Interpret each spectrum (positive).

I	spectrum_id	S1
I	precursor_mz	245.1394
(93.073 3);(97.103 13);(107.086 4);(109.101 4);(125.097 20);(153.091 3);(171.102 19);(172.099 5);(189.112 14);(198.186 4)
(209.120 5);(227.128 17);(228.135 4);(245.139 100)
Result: Composition C12H21O5+; not identified further. tR 3.3 min.
Peak formulas, by exact mass: 107.086: C8H11+; 109.101: C8H13+; 125.097: C8H13O+; 153.091: C9H13O2+; 171.102: C9H15O3+; 189.112: C9H17O4+; 227.128: C12H19O4+; 245.139: precursor

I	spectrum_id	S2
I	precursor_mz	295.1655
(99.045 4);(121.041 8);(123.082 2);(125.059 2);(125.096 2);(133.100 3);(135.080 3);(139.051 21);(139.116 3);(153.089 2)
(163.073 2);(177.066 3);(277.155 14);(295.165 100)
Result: Ion C15H23N2O4+, likely [M+H]+ of C15H22N2O4; structure open. tR 3.3 min.
Peak formulas, by exact mass: 121.041: C6H5N2O+; 125.059: C7H9O2+; 125.096: C8H13O+; 133.100: C10H13+; 135.080: C9H11O+; 139.051: C6H7N2O2+; 177.066: C9H9N2O2+; 277.155: C15H21N2O3+; 295.165: precursor

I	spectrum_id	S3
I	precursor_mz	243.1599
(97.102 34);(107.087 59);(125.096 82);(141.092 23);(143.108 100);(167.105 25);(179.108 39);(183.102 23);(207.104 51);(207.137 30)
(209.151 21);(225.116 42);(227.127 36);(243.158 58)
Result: Composition C13H23O4+; not identified further. A better scan would help confirm this. tR 3.1 min.

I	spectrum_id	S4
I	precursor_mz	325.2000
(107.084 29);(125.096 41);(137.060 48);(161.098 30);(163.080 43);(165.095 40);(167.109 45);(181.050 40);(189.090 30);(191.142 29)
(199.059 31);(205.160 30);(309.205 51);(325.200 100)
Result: Best ion formula, uncertain: C18H29O5+. A better scan would help confirm this. tR 3.2 min.

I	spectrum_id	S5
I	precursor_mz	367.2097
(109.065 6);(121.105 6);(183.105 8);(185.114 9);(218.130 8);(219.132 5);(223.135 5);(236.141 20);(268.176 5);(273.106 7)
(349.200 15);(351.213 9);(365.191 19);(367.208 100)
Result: Precursor loses H2O to 349.200. No formula scored well. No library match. tR 3.3 min.

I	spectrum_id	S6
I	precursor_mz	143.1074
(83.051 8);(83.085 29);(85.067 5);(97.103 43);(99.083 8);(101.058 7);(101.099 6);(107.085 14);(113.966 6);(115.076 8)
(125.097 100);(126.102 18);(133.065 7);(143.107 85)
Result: Ion C8H15O2+, likely [M+H]+ of C8H14O2; structure open. A better scan would help confirm this. tR 3.5 min.
Peak formulas, by exact mass: 83.085: C6H11+; 107.085: C8H11+; 115.076: C6H11O2+; 125.097: C8H13O+; 143.107: precursor
Structure candidates for C8H14O2 [M+H]+, most likely first: gamma-Octanolactone, CCCCC1CCC(=O)O1 9%; 3,6-Octanedione, CCC(=O)CCC(=O)CC 4%; 6-methylheptane-2,5-dione, CC(=O)CCC(=O)C(C)C 3%; 3-methylheptane-2,6-dione, CC(=O)CCC(C)C(C)=O 3%; 2,5-Octanedione, CCCC(=O)CCC(C)=O 3%; something else 78%

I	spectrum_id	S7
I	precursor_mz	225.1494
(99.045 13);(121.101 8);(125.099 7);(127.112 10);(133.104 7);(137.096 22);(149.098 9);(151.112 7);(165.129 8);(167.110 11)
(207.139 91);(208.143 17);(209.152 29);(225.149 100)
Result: Composition C13H21O3+; not identified further. A better scan would help confirm this. tR 3.4 min.

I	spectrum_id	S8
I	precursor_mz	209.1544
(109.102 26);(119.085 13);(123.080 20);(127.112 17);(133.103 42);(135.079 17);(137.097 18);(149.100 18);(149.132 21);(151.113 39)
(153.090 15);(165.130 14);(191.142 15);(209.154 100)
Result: Composition C13H21O2+; not identified further. tR 3.2 min.

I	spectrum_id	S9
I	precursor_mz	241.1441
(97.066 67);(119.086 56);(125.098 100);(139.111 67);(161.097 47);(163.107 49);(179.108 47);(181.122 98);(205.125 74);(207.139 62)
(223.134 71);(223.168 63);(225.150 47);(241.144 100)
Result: Best ion formula, uncertain: C13H21O4+. tR 3.5 min.

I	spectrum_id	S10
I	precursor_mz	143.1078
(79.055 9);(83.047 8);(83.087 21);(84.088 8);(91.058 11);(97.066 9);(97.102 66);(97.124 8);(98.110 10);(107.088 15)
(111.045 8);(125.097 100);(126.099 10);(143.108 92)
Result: Ion C8H15O2+, likely [M+H]+ of C8H14O2; structure open. A better scan would help confirm this. tR 3.6 min.
Peak formulas, by exact mass: 79.055: C6H7+; 97.102: C7H13+; 125.097: C8H13O+; 143.108: precursor
Structure candidates for C8H14O2 [M+H]+, most likely first: CCCC1CCCC(=O)O1 23%; gamma-Octanolactone, CCCCC1CCC(=O)O1 3%; something else 74%

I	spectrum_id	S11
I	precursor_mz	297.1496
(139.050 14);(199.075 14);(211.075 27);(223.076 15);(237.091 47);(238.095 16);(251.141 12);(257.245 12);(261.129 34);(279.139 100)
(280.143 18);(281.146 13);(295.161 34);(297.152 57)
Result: Precursor loses H2O to 279.139, 2 H2O to 261.129. No formula scored well. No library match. tR 3.1 min.

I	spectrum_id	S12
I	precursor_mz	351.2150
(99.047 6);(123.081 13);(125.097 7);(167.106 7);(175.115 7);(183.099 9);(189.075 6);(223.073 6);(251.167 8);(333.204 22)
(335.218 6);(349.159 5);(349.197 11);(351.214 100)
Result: Best ion formula, uncertain: C20H31O5+. A better scan would help confirm this. tR 3.5 min.

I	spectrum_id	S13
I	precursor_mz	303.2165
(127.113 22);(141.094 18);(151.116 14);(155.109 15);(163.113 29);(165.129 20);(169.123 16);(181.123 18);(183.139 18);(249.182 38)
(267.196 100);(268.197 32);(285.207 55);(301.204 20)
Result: Composition C16H31O5+; not identified further. A better scan would help confirm this. tR 3.5 min.

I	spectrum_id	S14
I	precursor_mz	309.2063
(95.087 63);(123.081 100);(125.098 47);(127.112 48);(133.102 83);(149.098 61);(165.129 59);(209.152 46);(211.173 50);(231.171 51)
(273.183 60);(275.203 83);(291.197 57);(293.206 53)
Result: Composition C18H29O4+; not identified further. A better scan would help confirm this. tR 3.6 min.

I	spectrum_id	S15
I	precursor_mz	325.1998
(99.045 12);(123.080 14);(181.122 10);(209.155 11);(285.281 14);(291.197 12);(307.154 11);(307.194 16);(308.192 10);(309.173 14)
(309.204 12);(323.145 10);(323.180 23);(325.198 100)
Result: No formula scored well. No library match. tR 3.4 min.

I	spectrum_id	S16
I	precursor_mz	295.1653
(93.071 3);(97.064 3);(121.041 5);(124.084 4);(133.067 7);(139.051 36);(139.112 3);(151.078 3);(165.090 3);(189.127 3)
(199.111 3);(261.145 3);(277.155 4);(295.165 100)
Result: Best ion formula, uncertain: C15H23N2O4+. tR 3.2 min.

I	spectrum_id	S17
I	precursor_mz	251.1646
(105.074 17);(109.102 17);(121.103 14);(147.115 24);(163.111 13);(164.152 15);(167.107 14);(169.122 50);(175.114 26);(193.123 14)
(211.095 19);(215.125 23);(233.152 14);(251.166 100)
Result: Composition C15H23O3+; not identified further. tR 3.3 min.

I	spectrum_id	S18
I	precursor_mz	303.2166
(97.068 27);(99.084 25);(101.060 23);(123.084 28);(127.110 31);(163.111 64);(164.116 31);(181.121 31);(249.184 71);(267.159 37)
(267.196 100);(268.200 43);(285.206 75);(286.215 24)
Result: Composition C16H31O5+; not identified further. tR 3.5 min.

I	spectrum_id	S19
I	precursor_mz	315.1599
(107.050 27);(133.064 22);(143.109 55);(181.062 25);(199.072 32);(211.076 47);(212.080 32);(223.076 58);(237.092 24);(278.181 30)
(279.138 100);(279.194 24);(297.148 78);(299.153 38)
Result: Ion C19H23O4+, likely [M+H]+ of C19H22O4; structure open. Much of the strong signal is not assigned to this ion. tR 3.5 min.

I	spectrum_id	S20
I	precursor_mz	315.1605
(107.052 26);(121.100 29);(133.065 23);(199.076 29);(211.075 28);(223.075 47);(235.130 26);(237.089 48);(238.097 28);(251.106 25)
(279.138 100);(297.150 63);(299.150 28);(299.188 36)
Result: Composition C19H23O4+; not identified further. tR 3.5 min.

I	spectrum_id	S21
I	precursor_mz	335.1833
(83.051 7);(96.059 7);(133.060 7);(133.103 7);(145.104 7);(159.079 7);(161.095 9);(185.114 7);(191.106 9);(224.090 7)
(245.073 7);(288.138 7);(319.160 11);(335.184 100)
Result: Best ion formula, uncertain: C17H28NaO5+. tR 3.5 min.

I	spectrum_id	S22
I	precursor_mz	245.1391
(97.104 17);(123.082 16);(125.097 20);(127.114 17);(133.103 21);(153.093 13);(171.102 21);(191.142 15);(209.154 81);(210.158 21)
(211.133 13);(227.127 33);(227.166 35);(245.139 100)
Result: Best ion formula, uncertain: C12H21O5+. Much of the strong signal is not assigned to this ion. tR 3.1 min.

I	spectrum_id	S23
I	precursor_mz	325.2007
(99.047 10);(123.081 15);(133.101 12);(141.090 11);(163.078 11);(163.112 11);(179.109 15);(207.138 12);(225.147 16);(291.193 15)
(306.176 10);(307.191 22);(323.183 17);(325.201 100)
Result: Best ion formula, uncertain: C18H29O5+. tR 3.4 min.

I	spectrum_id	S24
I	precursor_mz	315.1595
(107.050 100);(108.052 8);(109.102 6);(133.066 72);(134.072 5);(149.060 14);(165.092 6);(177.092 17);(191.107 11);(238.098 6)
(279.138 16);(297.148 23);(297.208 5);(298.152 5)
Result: Composition C19H23O4+; not identified further. A better scan would help confirm this. tR 3.5 min.

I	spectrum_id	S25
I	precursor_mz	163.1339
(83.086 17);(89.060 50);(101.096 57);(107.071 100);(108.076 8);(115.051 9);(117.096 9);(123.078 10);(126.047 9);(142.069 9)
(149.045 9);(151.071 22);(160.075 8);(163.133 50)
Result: Best ion formula, uncertain: C8H19O3+. tR 3.1 min.

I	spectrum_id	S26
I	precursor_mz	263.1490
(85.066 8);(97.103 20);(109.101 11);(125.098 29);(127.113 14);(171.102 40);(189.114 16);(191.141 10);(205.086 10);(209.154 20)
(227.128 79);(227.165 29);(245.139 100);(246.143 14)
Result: A weak lead: MG 9:1;O2, C12H22O6, [M+H]+. A better scan would help confirm this. tR 3.2 min.
Peak formulas, by exact mass: 85.066: C5H9O+; 109.101: C8H13+; 127.113: C8H15O+; 171.102: C9H15O3+; 227.128: C12H19O4+; 245.139: C12H21O5+

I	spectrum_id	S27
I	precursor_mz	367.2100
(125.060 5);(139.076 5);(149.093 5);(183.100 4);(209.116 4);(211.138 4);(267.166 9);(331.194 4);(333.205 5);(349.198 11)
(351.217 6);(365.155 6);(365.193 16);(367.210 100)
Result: Best ion formula, uncertain: C18H32NaO6+. This ion alone may not settle the call. tR 3.4 min.

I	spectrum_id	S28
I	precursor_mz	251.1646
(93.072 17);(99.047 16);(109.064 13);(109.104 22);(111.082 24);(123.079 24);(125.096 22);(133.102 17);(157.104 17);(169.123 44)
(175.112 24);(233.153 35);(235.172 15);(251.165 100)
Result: Composition C15H23O3+; not identified further. tR 3.4 min.

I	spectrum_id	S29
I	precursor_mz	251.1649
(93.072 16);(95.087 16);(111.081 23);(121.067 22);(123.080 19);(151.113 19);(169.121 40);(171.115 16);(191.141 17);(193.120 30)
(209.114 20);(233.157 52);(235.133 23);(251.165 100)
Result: Composition C15H23O3+; not identified further. A better scan would help confirm this. tR 3.3 min.

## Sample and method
Organism: Homo sapiens
Acquired on: maXis
Preparation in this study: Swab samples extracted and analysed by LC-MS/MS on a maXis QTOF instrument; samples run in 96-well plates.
This injection: material: skin of right hand
Title: Amazon skin and environmental samples
